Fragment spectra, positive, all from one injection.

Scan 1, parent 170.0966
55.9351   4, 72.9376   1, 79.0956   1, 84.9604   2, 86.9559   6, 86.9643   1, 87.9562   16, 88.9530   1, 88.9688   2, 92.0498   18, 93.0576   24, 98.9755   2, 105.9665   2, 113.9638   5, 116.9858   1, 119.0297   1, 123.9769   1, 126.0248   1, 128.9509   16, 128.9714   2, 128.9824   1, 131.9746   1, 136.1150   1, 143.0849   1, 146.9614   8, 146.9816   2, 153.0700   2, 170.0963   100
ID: Ion formula C12H12N+; adduct and structure open. Retention time: 323 s.

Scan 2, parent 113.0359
68.0501   1, 69.0340   29, 70.0293   48 = C3H4NO+ loss of HNCO, 86.0606   3, 90.0011   2, 95.0243   2 = C4H3N2O+ loss of H2O, 95.0605   1, 96.0083   27 = C4H2NO2+ loss of NH3, 99.0065   1, 113.0347   100 = C4H5N2O2+ (precursor)
ID: [M+H]+ of C4H4N2O2; best candidate, uncertain: Uracil, O=c1cc[nH]c(=O)[nH]1. Confidence 0.52. Retention time: 326 s.
Candidates for C4H4N2O2 [M+H]+, with the chance of each: 0.52 Uracil, O=c1cc[nH]c(=O)[nH]1 | 0.48 something else

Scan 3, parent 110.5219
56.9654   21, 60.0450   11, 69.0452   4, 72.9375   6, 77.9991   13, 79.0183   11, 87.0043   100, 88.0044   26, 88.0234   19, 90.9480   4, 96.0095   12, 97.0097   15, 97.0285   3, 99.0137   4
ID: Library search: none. No confident formula. Retention time: 330 s.

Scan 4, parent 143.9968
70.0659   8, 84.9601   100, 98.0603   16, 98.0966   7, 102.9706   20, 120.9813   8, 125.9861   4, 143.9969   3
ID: Reads as inorganic or metal-containing ion. This scan alone may not settle the call. Confidence 0.77. Retention time: 318 s.

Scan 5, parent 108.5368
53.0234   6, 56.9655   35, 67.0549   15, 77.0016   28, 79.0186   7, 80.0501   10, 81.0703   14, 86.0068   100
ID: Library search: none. No confident formula. Retention time: 322 s.

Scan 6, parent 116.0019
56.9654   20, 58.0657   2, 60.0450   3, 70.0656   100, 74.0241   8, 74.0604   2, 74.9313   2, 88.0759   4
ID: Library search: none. No confident formula. Retention time: 331 s.

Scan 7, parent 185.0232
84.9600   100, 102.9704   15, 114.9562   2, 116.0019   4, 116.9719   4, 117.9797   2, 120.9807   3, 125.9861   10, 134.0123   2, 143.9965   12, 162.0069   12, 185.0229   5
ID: Likely calcium adduct ion: CaC5H9N2O3+. Confidence 0.93. Retention time: 330 s.

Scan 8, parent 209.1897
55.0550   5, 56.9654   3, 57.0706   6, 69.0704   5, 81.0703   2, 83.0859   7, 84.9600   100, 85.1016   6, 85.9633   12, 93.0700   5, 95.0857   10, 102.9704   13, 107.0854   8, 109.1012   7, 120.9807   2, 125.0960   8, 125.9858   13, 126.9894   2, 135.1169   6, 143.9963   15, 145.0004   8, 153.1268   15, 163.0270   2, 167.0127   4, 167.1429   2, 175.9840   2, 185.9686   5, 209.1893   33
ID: Ion formula C14H25O+; adduct and structure open. Some main peaks are unassigned, so the spectrum may be mixed. Retention time: 331 s.

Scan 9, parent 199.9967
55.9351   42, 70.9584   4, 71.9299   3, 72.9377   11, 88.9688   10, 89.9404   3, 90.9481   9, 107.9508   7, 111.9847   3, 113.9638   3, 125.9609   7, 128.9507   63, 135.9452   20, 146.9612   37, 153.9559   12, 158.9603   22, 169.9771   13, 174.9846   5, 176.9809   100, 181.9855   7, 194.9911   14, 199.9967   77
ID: Reads as inorganic or metal-containing ion. Confidence 0.80. Retention time: 317 s.

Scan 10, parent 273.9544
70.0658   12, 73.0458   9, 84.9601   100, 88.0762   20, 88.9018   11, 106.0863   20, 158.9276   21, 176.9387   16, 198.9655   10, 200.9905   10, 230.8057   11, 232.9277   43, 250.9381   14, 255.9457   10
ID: Reads as inorganic or metal-containing ion. This scan alone may not settle the call. Confidence 0.78. Retention time: 323 s.

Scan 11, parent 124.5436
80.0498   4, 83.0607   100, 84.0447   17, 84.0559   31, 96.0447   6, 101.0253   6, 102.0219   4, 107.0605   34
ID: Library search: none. No confident formula. Retention time: 329 s.

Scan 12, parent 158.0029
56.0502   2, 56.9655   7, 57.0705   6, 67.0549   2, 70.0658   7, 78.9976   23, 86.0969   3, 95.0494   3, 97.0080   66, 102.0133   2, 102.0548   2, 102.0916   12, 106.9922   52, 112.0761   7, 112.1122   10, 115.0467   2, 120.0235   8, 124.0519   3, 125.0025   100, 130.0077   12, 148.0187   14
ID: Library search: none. No confident formula. Mass differences fit CO to 130.0077. Retention time: 323 s.

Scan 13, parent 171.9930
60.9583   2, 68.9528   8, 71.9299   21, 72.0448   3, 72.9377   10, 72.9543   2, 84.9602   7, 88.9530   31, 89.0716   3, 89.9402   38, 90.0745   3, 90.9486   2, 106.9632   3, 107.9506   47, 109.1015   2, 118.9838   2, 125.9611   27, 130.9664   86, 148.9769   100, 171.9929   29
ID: Reads as inorganic or metal-containing ion. Confidence 0.80. Retention time: 324 s.

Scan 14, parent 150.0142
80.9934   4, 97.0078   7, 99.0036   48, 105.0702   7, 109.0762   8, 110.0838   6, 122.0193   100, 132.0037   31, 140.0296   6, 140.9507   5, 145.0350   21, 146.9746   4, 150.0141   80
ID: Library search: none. No confident formula. Mass differences fit H2O to 132.0037, CO to 122.0193. Retention time: 326 s.

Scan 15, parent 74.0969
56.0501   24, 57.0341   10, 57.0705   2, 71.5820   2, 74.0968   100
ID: Ion formula probably C4H12N+. Retention time: 331 s.

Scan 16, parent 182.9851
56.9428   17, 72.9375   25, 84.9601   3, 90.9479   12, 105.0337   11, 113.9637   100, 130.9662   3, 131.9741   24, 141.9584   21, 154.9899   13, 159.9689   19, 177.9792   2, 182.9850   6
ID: Reads as inorganic or metal-containing ion. Confidence 0.80. Retention time: 329 s.

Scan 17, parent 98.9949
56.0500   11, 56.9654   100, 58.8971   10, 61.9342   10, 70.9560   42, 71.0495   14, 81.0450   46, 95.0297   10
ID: Reads as inorganic or metal-containing ion. Confidence 0.80. Retention time: 331 s.

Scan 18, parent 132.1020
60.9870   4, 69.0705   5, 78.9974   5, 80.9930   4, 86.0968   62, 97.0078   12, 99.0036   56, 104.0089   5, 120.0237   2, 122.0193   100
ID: Ion formula C6H14NO2+; adduct and structure open. Some main peaks are unassigned, so the spectrum may be mixed. Retention time: 324 s.

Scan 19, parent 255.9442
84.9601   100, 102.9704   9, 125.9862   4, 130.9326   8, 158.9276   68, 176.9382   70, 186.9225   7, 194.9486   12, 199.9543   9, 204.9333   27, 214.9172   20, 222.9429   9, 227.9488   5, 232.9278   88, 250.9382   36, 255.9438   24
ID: Reads as inorganic or metal-containing ion. Confidence 0.80. Retention time: 322 s.

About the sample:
Instrument: Q Exactive Plus
Preparation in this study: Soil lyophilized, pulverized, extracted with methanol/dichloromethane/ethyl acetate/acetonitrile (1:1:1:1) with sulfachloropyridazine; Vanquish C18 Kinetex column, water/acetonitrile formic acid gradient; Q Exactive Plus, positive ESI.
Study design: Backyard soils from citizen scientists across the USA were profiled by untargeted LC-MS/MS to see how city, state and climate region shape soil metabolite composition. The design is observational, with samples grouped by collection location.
Setting: city: Blue Springs
Extract: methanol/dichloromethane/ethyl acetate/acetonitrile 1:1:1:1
Material: backyard soil
State: MO
Method: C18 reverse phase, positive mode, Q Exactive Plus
Dataset: Universtiy of Oklahoma USA soils 2019
